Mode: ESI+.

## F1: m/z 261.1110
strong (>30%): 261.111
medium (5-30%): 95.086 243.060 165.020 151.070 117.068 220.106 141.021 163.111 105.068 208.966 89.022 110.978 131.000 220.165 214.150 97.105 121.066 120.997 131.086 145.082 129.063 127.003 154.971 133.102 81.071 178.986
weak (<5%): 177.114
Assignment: Best ion formula, uncertain: C13H18NaO4+. A better scan would help confirm this. It comes off at 245 s.

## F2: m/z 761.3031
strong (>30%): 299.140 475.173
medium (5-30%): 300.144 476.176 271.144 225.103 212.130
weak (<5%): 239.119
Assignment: Tentatively Bilirubin glucuronide, C=CC1=C(C)C(=Cc2[nH]c(Cc3[nH]c(C=C4NC(=O)C(C)=C4C=C)c(C)c3CCC(=O)O)c(CCC(=O)OC3OC(C(=O)O)C(O)C(O)C3O)c2C)NC1=O or a related isomer (C39H44N4O12, [M+H]+). Class: Tetrapyrroles and derivatives. Confidence 0.52. It comes off at 246 s.
Ranked candidates for C39H44N4O12 [M+H]+: Bilirubin glucuronide, C=CC1=C(C)C(=Cc2[nH]c(Cc3[nH]c(C=C4NC(=O)C(C)=C4C=C)c(C)c3CCC(=O)O)c(CCC(=O)OC3OC(C(=O)O)C(O)C(O)C3O)c2C)NC1=O 23%; mono(glucosyluronic acid)bilirubin, C=CC1=C(C)C(=Cc2[nH]c(Cc3[nH]c(C=C4NC(=O)C(C)=C4C=C)c(C)c3CCC(=O)OC3OC(C(=O)O)C(O)C(O)C3O)c(CCC(=O)O)c2C)NC1=O 21%; C=CC1=C(C)C(=Cc2[nH]c(Cc3[nH]c(C=C4NC(=O)C(C)=C4C=C)c(C)c3CCC(=O)O)c(CCC(=O)OC3C(O)C(O)OC(C(=O)O)C3O)c2C)NC1=O 3%; C=CC1=C(C)C(=Cc2[nH]c(Cc3[nH]c(C=C4NC(=O)C(C)=C4C=C)c(C)c3CCC(=O)O)c(CCC(=O)OC3C(O)OC(C(=O)O)C(O)C3O)c2C)NC1=O 3%; other 50%
Fragment ions: 475.173 C26H25N3O6+•; 299.140 C17H19N2O3+; 271.144 C16H19N2O2+; 225.103 C14H13N2O+

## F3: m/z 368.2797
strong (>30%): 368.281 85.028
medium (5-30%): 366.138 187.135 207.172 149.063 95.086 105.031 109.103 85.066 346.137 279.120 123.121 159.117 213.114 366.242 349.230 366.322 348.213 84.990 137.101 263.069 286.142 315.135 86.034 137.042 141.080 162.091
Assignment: The ion is C21H38NO4+. A better scan would help confirm this. It comes off at 246 s.

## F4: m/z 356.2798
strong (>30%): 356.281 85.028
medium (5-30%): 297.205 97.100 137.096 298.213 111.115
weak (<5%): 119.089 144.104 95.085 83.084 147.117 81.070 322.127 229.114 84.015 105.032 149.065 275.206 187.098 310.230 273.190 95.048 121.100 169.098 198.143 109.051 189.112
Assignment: The ion is C20H38NO4+. Class: Fatty Acyls. A better scan would help confirm this. Confidence 0.91. It comes off at 248 s.
Fragment ions: 356.281 C20H38NO4+ precursor; 189.112 C9H17O4+; 147.117 C11H15+; 137.096 C9H13O+; 121.100 C9H13+; 95.085 C7H11+; 85.028 C4H5O2+; 81.070 C6H9+

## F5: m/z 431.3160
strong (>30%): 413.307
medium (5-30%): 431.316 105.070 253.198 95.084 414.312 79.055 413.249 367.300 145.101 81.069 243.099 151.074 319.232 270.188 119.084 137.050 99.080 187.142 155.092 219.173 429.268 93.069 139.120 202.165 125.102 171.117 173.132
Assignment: The ion is C27H43O4+. A better scan would help confirm this. It comes off at 249 s.

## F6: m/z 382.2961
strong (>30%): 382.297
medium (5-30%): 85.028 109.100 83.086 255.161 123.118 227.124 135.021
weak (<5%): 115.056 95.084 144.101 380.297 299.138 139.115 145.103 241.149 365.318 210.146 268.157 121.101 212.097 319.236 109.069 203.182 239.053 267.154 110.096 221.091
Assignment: The ion is C22H40NO4+. It comes off at 250 s.

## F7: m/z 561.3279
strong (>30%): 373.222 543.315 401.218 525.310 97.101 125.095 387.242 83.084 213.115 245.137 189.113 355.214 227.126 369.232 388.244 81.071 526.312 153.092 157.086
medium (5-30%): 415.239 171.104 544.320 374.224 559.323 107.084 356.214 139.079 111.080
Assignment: The ion is C28H49O11+. A better scan would help confirm this. It comes off at 250 s.

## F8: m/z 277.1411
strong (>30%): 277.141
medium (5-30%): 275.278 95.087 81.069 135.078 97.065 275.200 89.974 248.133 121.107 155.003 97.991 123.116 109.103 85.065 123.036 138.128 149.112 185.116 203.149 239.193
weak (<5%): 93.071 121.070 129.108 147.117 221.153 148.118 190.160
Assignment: Best ion formula, uncertain: C14H22NaO4+. A better scan would help confirm this. It comes off at 252 s.

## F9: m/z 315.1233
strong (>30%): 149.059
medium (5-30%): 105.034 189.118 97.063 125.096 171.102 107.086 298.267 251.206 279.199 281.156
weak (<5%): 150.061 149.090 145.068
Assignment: Likely formula C18H18O5 ([M+H]+, ion C18H19O5+). Confidence 0.83. It comes off at 253 s.
Ranked candidates for C18H18O5 [M+H]+: Diethylene glycol dibenzoate, O=C(OCCOCCOC(=O)c1ccccc1)c1ccccc1 42%; other 58%
Fragment ions: 149.059 C9H9O2+; 125.096 C8H13O+; 107.086 C8H11+; 105.034 C7H5O+

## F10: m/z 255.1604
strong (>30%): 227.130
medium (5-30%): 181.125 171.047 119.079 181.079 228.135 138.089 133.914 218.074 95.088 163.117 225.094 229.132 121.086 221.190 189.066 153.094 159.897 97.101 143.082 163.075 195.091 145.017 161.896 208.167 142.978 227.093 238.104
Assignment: The ion is C14H23O4+. A better scan would help confirm this. Much of the strong signal is not assigned to this ion. It comes off at 253 s.

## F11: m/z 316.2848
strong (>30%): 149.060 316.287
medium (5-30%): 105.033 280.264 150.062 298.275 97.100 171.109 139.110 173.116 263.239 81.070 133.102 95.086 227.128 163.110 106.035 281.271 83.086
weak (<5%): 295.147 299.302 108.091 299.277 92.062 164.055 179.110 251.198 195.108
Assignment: Best ion formula, uncertain: C18H38NO3+. It comes off at 254 s.

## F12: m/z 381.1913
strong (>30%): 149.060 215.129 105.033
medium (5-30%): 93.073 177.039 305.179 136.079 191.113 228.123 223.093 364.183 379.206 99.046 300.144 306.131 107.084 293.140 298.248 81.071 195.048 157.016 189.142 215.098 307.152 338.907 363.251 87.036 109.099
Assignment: Best ion formula, uncertain: C20H29O7+. It comes off at 255 s.

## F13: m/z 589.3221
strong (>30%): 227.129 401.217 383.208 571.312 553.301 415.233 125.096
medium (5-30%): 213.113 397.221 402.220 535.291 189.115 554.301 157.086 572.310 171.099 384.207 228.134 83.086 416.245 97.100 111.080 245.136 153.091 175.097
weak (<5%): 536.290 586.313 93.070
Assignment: The ion is C29H49O12+. Class: Glycerolipids. A better scan would help confirm this. Confidence 0.95. It comes off at 256 s.
Fragment ions: 571.312 C29H47O11+; 553.301 C29H45O10+; 535.291 C29H43O9+; 415.233 C21H35O8+; 401.217 C20H33O8+; 397.221 C21H33O7+; 175.097 C8H15O4+; 157.086 C8H13O3+; 153.091 C9H13O2+; 125.096 C8H13O+; 111.080 C7H11O+; 93.070 C7H9+; 83.086 C6H11+

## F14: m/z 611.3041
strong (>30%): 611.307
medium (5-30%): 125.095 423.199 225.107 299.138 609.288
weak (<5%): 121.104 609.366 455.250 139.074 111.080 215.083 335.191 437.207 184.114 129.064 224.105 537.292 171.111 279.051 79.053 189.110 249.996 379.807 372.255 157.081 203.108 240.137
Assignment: Best ion formula, uncertain: C29H48NaO12+. Another ion of the same compound would help confirm this. It comes off at 257 s.

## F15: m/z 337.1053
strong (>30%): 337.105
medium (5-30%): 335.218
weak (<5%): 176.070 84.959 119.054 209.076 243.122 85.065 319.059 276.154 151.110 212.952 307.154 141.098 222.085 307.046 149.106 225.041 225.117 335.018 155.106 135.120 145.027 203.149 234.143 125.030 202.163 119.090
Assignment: The ion is C18H18NaO5+. Another ion of the same compound would help confirm this. It comes off at 259 s.

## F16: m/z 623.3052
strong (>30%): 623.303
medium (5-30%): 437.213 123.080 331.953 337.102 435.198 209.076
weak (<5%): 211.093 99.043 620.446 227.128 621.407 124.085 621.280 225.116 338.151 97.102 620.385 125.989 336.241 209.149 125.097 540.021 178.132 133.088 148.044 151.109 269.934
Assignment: Low-mass fragments fit 125.097 C8H13O+, 123.080 C8H11O+. It comes off at 260 s.

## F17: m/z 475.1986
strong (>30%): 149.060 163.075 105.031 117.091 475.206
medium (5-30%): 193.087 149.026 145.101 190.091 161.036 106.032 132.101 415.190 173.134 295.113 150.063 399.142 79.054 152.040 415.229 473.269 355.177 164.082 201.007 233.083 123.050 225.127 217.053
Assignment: Best ion formula, uncertain: C25H31O9+. A better scan would help confirm this. Confidence 0.72. It comes off at 261 s.
Ranked candidates for C25H30O9 [M+H]+: O=C(OCCOCCOCCOCCOCCOC(=O)c1ccccc1)C(=O)c1ccccc1 28%; other 72%
Fragment ions: 295.113 C22H15O+; 225.127 C16H17O+; 193.087 C11H13O3+; 163.075 C10H11O2+; 149.060 C9H9O2+; 145.101 C11H13+; 117.091 C6H13O2+; 79.054 C6H7+

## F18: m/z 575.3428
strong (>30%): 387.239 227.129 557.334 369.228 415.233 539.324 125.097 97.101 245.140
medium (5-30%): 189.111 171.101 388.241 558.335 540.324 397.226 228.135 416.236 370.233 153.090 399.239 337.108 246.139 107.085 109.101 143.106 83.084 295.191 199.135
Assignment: The ion is C29H51O11+. It comes off at 262 s.

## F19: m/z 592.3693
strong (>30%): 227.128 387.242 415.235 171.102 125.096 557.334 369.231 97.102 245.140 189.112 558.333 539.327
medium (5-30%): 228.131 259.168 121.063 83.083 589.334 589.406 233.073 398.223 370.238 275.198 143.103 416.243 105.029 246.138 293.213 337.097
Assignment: The ion is C29H54NO11+. It comes off at 262 s.

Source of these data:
Sample origin: Homo sapiens
Acquired on: maXis
Preparation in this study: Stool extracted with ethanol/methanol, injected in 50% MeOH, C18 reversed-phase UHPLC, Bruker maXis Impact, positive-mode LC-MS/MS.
Recent antibiotic use: <6 months
Material: stool
Clinical group: rotavirus vaccine non-responder
Extract: ethanol extraction
Study: CMI - UVA Fecal Metabolomics 10.11.2018
Keywords: CMI, GNPS, Fecal, Metabolomics
Repository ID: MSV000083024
